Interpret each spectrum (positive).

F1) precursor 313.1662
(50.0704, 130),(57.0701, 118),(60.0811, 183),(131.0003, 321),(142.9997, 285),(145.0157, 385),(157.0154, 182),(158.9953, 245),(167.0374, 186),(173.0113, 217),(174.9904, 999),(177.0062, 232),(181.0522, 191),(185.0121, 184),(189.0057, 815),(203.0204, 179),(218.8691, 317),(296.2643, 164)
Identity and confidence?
By mass alone: 60.0811 C3H10N+, 57.0701 C4H9+. Retention time: 8.2 min.

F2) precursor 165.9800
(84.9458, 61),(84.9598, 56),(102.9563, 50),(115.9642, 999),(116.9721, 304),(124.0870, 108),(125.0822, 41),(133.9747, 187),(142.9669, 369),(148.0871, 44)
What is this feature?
Likely inorganic or metal-containing ion. Retention time: 8.1 min.

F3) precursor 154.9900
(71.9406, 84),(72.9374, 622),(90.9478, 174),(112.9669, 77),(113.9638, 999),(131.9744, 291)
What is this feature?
Likely inorganic or metal-containing ion. Retention time: 8.2 min.

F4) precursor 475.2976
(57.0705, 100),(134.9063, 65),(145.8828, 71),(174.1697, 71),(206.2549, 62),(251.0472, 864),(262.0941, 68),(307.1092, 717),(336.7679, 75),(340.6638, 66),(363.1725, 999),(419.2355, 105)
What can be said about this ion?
[M+H]+ of C28H43O4P; best candidate, uncertain: bis(2,4-ditert-butylphenyl) hydrogen phosphate, CC(C)(C)c1ccc(OP(=O)(O)Oc2ccc(C(C)(C)C)cc2C(C)(C)C)c(C(C)(C)C)c1. Retention time: 8.2 min.
Candidates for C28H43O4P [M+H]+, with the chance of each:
  bis(2,4-ditert-butylphenyl) hydrogen phosphate, CC(C)(C)c1ccc(OP(=O)(O)Oc2ccc(C(C)(C)C)cc2C(C)(C)C)c(C(C)(C)C)c1, p=0.58
  other, p=0.42
Peaks:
  57.0705 = C4H9+
  251.0472 = C12H12O4P+
  307.1092 = C16H20O4P+ loss of C12H24
  363.1725 = C20H28O4P+ loss of C8H16
  419.2355 = C24H36O4P+ loss of C4H8

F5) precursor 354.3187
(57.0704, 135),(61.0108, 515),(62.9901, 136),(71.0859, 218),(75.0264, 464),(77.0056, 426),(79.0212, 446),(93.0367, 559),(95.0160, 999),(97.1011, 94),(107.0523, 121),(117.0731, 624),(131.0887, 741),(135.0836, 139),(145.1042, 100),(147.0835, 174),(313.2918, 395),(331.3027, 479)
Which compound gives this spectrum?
By mass alone: 97.1011 C7H13+, 71.0859 C5H11+, 57.0704 C4H9+. Retention time: 8.3 min.

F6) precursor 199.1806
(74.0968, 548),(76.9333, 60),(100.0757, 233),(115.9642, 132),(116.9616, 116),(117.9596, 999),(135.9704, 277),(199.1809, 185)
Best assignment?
Likely formula C11H22N2O ([M+H]+, ion C11H23N2O+). Much of the strong signal is not assigned to this ion. Retention time: 8.1 min.

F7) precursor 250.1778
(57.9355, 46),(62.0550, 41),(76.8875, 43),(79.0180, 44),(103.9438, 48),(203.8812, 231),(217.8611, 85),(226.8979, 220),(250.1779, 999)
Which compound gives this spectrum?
Likely inorganic or metal-containing ion. Retention time: 8.2 min.

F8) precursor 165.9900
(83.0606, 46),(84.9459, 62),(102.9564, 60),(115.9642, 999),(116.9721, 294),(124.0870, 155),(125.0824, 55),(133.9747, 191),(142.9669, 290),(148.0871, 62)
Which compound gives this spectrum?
Likely inorganic or metal-containing ion. Retention time: 8.4 min.

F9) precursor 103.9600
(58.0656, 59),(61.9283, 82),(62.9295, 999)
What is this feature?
Likely inorganic or metal-containing ion. Retention time: 8.1 min.

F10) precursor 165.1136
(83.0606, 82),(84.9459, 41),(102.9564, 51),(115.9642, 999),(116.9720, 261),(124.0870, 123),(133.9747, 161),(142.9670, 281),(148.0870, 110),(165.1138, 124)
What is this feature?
The ion is C8H13N4+. This scan alone may not settle the call. Much of the strong signal is not assigned to this ion. Retention time: 8.4 min.

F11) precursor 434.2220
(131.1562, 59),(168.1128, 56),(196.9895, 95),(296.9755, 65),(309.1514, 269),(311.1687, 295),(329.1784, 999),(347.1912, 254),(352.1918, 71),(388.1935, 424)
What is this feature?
By mass alone: 168.1128 C8H14N3O+. Formula candidates: C21H32N5O3S+ (score 0.11, explains 89%). Retention time: 8.2 min.

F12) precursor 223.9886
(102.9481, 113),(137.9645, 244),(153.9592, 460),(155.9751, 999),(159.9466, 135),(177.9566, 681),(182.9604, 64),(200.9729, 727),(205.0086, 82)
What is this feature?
Likely inorganic or metal-containing ion. Retention time: 8.1 min.

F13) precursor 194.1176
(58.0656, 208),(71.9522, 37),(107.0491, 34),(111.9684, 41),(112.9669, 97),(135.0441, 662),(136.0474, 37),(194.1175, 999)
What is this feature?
[M]+ of C11H16NO2; best candidate, uncertain: (4-carboxyphenyl)methyl-trimethylazanium, C[N+](C)(C)Cc1ccc(C(=O)O)cc1. Retention time: 8.2 min.
Candidates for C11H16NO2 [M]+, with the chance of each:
  (4-carboxyphenyl)methyl-trimethylazanium, C[N+](C)(C)Cc1ccc(C(=O)O)cc1, p=0.52
  other, p=0.48
Peaks:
  58.0656 = C3H8N+ loss of C8H8O2
  107.0491 = C7H7O+ loss of C4H9NO
  135.0441 = C8H7O2+ loss of C3H9N
  194.1175 = C11H16NO2+ (precursor)

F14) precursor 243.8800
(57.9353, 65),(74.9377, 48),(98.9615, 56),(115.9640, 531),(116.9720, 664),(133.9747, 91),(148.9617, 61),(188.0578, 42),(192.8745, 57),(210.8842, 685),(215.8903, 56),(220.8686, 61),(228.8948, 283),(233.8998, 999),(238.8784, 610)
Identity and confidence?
Likely inorganic or metal-containing ion. Retention time: 8.3 min.

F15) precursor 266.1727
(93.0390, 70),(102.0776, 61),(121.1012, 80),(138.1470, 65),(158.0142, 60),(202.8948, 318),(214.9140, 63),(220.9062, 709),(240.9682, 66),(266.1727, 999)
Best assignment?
Likely inorganic or metal-containing ion. This scan alone may not settle the call. Retention time: 8.2 min.

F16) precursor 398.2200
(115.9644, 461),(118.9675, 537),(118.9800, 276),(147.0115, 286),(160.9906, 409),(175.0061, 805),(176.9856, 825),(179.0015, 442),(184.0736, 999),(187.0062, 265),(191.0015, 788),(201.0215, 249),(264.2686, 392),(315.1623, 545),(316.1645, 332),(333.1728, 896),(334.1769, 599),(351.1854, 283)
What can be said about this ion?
Not annotated. Retention time: 8.2 min.

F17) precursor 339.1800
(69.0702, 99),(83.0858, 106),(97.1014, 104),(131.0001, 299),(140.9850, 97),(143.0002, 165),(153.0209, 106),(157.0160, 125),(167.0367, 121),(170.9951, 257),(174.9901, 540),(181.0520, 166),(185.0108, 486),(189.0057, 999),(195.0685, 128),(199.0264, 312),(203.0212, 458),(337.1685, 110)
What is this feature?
Likely metal adduct ion. Retention time: 8.3 min.

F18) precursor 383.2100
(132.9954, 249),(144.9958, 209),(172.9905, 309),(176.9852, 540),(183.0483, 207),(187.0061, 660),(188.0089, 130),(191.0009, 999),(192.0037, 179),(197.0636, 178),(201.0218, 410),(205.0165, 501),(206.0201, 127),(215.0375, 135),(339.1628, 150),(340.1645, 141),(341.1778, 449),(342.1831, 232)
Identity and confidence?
Formula candidates: C17H35O7S+ (score 0.75, explains 71%). If right, neutral C17H34O7S, [M+H]+. Under C17H35O7S+: fragment formulas: 205.0165 C7H9O5S+, 201.0218 C8H9O4S+, 197.0636 C10H13O2S+, 191.0009 C6H7O5S+, 187.0061 C7H7O4S+, 183.0483 C9H11O2S+, 176.9852 C5H5O5S+, 172.9905 C6H5O4S+, 144.9958 C5H5O3S+, 132.9954 C4H5O3S+. Retention time: 8.3 min.

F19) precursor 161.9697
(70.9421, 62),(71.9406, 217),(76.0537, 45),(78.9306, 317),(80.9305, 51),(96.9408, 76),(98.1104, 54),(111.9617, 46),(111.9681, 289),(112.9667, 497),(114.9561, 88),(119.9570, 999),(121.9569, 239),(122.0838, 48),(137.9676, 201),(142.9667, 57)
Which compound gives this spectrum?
Likely inorganic or metal-containing ion. Retention time: 8.1 min.

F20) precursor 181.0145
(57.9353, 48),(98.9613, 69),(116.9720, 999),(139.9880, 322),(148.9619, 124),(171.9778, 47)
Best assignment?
Likely inorganic or metal-containing ion. Retention time: 8.3 min.

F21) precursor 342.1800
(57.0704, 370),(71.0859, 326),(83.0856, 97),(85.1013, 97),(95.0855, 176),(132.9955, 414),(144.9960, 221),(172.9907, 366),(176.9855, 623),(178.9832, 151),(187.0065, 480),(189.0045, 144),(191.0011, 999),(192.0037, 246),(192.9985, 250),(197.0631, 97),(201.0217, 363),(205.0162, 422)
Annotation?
Probably not a sample metabolite as such: calcium adduct ion, CaC13H31N2O4Na+. Retention time: 8.3 min.

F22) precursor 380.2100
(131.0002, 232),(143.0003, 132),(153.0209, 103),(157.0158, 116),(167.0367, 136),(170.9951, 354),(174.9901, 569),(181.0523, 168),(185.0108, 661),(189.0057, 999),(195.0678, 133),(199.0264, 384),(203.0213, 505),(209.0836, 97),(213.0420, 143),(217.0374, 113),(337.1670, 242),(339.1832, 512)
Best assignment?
Likely metal adduct ion. Retention time: 8.3 min.

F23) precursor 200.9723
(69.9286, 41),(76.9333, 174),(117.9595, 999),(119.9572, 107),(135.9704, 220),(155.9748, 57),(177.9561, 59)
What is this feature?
Likely inorganic or metal-containing ion. Retention time: 8.2 min.

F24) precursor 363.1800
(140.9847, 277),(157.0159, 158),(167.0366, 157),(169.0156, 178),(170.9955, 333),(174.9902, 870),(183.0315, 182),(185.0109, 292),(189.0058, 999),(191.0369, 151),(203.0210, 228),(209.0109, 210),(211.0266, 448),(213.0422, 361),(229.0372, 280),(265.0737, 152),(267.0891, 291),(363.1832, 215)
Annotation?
Likely metal adduct ion. Retention time: 8.1 min.

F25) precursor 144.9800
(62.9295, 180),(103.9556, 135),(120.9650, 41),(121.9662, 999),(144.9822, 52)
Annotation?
Likely inorganic or metal-containing ion. This scan alone may not settle the call. Retention time: 8.4 min.

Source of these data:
Organism or sample type: Mus musculus
MS platform: Q Exactive
Preparation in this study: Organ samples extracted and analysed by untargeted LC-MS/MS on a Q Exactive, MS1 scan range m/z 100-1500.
Material: trachea
Sex: female
Title: ABX 3D Mouse Plates 22-28
